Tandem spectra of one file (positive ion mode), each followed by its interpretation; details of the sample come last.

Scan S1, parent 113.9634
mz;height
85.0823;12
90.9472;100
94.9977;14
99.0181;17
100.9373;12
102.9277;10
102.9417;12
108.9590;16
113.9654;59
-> Probably not a sample metabolite as such: iron adduct ion, FeC2H4NO+. This scan alone may not settle the call. (p = 0.89). Observed at 12.4 min.

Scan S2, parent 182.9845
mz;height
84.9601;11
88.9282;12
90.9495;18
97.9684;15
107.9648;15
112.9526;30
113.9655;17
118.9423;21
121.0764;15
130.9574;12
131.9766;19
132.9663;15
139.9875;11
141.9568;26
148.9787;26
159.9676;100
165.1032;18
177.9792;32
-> Likely inorganic or metal-containing ion. This scan alone may not settle the call. (p = 0.78). Observed at 12.3 min.

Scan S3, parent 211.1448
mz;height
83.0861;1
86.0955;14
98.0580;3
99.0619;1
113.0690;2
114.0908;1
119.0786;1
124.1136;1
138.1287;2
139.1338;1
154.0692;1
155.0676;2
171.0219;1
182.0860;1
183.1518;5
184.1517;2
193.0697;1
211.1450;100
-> C11H19N2O2+; most likely C11H18N2O2 as [M+H]+. No structure assigned. Observed at 11.7 min.

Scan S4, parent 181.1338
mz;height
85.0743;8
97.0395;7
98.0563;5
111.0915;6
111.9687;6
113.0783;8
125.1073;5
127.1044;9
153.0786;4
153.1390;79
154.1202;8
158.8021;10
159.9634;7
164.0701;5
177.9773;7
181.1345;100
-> Tentative composition C10H17N2O+. (p = 0.68). Observed at 11.5 min.
Assigned peaks: 97.0395 C4H5N2O+ (loss of C6H12); 111.0915 C6H11N2+ (loss of C4H6O); 125.1073 C7H13N2+ (loss of C3H4O); 153.1390 C9H17N2+ (loss of CO); 181.1345 precursor

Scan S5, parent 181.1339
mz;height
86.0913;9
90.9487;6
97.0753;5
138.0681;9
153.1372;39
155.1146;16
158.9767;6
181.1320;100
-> C10H17N2O+; most likely C10H16N2O as [M+H]+. No structure assigned. Observed at 11.6 min.

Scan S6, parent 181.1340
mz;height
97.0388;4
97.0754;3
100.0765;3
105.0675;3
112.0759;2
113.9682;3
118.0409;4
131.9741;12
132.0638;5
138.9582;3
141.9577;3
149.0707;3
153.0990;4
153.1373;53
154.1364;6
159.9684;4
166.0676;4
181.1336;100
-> Tentative composition C10H17N2O+. (p = 0.62). Observed at 11.6 min.
Chance of each structure for C10H16N2O [M+H]+: 2-(1-methylcyclopropyl)-4-propyl-1,4-dihydroimidazol-5-one, CCCC1N=C(C2(C)CC2)NC1=O: 0.11; CC(C)C1N=C(C2(C)CC2)NC1=O: 0.05; O=C1CN(C2CC2)CC2CCCN12: 0.05; none of these: 0.79
Assigned peaks: 97.0388 C4H5N2O+ (loss of C6H12); 97.0754 C5H9N2+ (loss of C5H8O); 100.0765 C5H10NO+ (loss of C5H7N); 112.0759 C6H10NO+ (loss of C4H7N); 153.1373 C9H17N2+ (loss of CO); 181.1336 precursor

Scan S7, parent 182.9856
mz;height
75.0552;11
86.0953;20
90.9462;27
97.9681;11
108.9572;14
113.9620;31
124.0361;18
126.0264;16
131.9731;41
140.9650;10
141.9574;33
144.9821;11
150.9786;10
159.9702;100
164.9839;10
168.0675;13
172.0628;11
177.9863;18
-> Likely inorganic or metal-containing ion. This scan alone may not settle the call. (p = 0.77). Observed at 12.5 min.

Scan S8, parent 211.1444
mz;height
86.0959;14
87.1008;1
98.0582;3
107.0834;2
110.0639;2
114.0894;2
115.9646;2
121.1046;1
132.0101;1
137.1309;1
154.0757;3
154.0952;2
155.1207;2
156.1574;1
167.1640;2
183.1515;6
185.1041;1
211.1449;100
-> C11H19N2O2+; most likely C11H18N2O2 as [M+H]+. No structure assigned. Observed at 11.6 min.

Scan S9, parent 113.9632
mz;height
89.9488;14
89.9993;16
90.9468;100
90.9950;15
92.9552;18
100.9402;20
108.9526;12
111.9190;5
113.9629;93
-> Likely inorganic or metal-containing ion. This scan alone may not settle the call. (p = 0.77). Observed at 12.2 min.

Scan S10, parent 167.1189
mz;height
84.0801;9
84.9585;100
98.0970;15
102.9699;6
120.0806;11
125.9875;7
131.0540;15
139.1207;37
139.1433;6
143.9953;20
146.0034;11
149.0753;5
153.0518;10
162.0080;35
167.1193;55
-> No formula scored well. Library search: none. Observed at 12.5 min.

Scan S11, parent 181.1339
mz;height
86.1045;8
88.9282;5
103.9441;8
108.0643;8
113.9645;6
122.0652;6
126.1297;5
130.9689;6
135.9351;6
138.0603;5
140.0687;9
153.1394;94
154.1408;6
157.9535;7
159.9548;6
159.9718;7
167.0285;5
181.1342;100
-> Tentative composition C10H17N2O+. (p = 0.50). Observed at 11.6 min.
Assigned peaks: 153.1394 C9H17N2+ (loss of CO); 181.1342 precursor

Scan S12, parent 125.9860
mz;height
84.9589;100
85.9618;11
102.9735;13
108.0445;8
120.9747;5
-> Probably not a sample metabolite as such: calcium adduct ion, CaC3H4NO2+. This scan alone may not settle the call. (p = 0.75). Observed at 12.3 min.

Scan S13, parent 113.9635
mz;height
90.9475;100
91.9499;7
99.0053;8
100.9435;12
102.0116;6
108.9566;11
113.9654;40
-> Likely inorganic or metal-containing ion. (p = 0.80). Observed at 12.3 min.

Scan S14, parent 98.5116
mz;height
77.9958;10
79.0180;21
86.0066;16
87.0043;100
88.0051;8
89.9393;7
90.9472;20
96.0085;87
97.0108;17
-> No formula scored well. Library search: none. Observed at 12.2 min.

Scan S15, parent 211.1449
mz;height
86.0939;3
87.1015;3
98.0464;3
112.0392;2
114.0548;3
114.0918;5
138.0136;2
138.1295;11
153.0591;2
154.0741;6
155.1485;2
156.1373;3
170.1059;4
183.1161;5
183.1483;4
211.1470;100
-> Losses from the precursor: CO to 183.1483. No formula scored well. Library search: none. Observed at 12.0 min.

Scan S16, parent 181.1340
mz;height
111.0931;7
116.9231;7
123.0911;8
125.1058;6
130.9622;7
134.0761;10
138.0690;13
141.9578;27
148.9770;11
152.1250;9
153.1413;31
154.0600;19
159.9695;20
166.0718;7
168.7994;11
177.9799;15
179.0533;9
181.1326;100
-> Tentative composition C10H17N2O+. This scan alone may not settle the call. Observed at 12.5 min.

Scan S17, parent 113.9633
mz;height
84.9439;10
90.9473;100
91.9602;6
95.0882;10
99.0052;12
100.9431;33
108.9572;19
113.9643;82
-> Likely inorganic or metal-containing ion. (p = 0.80). Observed at 12.3 min.

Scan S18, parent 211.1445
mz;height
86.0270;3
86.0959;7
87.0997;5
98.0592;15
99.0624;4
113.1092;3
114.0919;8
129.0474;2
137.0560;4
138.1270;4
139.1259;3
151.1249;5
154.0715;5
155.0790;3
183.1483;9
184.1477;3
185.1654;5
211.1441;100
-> [M+H]+ of C11H18N2O2; a weak lead is Cyclo(proline-leucine), CC(C)CC1NC(=O)C2CCCN2C1=O or something close to it. Observed at 11.8 min.

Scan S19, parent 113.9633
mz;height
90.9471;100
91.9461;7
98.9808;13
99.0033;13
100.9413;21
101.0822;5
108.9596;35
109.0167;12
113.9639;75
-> Likely inorganic or metal-containing ion. (p = 0.80). Observed at 12.2 min.

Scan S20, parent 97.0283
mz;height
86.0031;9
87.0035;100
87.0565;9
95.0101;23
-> Tentative composition C5H5O2+. This scan alone may not settle the call. Some main peaks are unassigned, so the spectrum may be mixed. Observed at 12.3 min.

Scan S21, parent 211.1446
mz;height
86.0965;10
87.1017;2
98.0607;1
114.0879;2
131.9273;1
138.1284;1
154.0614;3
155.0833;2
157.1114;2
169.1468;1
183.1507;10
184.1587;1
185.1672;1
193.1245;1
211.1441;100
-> C11H19N2O2+; most likely C11H18N2O2 as [M+H]+. No structure assigned. Observed at 11.7 min.

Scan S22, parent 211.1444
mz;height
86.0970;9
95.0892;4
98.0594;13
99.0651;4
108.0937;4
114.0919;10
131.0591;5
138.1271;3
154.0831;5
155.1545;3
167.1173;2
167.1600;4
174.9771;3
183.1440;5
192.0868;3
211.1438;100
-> [M+H]+ of C11H18N2O2; a weak lead is Cyclo(proline-leucine), CC(C)CC1NC(=O)C2CCCN2C1=O or something close to it. Likely class: Carboxylic acids and derivatives. (p = 0.67). Observed at 12.0 min.
Chance of each structure for C11H18N2O2 [M+H]+: Cyclo(proline-leucine), CC(C)CC1NC(=O)C2CCCN2C1=O: 0.44; CCCCC1NC(=O)C2CCCN2C1=O: 0.10; none of these: 0.46
Assigned peaks: 86.0970 C5H12N+; 98.0594 C5H8NO+; 114.0919 C6H12NO+ (loss of C5H7NO); 131.0591 C8H7N2+ (loss of C3H12O2); 138.1271 C9H16N+ (loss of C2H3NO2); 155.1545 C9H19N2+ (loss of C2O2); 167.1173 C9H15N2O+ (loss of C2H4O); 211.1438 precursor

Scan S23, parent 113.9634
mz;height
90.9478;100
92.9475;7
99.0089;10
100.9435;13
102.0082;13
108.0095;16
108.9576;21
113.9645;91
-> Likely inorganic or metal-containing ion. (p = 0.80). Observed at 12.3 min.

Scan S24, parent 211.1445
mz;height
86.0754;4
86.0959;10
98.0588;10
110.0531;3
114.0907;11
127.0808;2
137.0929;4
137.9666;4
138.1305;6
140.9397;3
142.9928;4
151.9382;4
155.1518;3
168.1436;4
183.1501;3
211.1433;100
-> [M+H]+ of C11H18N2O2; a weak lead is Cyclo(proline-leucine), CC(C)CC1NC(=O)C2CCCN2C1=O or something close to it. Observed at 12.0 min.

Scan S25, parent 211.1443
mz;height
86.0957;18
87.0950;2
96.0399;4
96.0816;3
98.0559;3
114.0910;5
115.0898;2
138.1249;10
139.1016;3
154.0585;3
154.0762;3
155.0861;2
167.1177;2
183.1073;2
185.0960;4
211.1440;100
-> [M+H]+ of C11H18N2O2; a weak lead is Cyclo(proline-leucine), CC(C)CC1NC(=O)C2CCCN2C1=O or something close to it. Observed at 11.7 min.

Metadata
Species named by the depositors: Homo sapiens
Mass spectrometer: maXis
Study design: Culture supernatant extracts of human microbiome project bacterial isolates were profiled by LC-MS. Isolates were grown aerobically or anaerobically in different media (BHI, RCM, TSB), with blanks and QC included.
Material: culture supernatant
Strain: Parabacteroides goldsteinii CC87F
Medium: reinforced clostridial medium
Extract: SPE, 100% methanol elution
Method: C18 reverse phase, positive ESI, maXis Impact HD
Setting: anaerobic
Study: HMP cultures full set
MassIVE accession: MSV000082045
